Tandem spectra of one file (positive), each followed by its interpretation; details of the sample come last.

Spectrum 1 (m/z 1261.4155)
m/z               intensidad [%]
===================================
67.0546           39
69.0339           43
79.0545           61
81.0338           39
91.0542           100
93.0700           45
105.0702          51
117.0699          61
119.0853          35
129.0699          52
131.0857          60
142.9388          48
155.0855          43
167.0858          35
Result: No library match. No confident formula. Low-mass fragments fit 155.0855 C12H11+, 131.0857 C10H11+, 129.0699 C10H9+, 119.0853 C9H11+, 117.0699 C9H9+, 105.0702 C8H9+, 93.0700 C7H9+, 91.0542 C7H7+, 79.0545 C6H7+, 67.0546 C5H7+. tR 208 s.

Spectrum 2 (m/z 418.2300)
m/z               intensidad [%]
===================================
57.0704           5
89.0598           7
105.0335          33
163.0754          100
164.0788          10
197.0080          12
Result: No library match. No confident formula. Low-mass fragments fit 89.0598 C4H9O2+, 57.0704 C4H9+. tR 270 s.

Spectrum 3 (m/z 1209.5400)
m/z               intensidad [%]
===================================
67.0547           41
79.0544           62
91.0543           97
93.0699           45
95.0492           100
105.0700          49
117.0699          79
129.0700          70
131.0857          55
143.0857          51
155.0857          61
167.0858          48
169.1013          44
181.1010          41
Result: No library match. No confident formula. Low-mass fragments fit 169.1013 C13H13+, 155.0857 C12H11+, 143.0857 C11H11+, 131.0857 C10H11+, 129.0700 C10H9+, 117.0699 C9H9+, 105.0700 C8H9+, 93.0699 C7H9+, 91.0543 C7H7+, 79.0544 C6H7+, 67.0547 C5H7+. tR 287 s.

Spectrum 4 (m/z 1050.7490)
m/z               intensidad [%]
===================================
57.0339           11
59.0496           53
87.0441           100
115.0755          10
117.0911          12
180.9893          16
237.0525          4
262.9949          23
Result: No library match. No confident formula. Low-mass fragments fit 87.0441 C4H7O2+, 59.0496 C3H7O+, 57.0339 C3H5O+. tR 306 s.

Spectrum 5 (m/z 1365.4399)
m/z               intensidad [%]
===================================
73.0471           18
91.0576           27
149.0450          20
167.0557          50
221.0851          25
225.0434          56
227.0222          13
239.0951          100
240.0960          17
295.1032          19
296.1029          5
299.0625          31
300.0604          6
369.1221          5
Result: Reads as siloxane background ion. Estimated probability 0.95. tR 384 s.

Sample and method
Species: Homo sapiens
MS platform: Q Exactive
Study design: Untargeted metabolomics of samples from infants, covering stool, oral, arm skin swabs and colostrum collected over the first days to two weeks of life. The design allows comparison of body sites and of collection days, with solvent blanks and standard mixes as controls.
Time: day 2
Method: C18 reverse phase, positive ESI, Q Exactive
Material: oral cavity swab
Extract: ethanol-water (9:1)
Tags: SEED, untargeted metabolomics, fecal
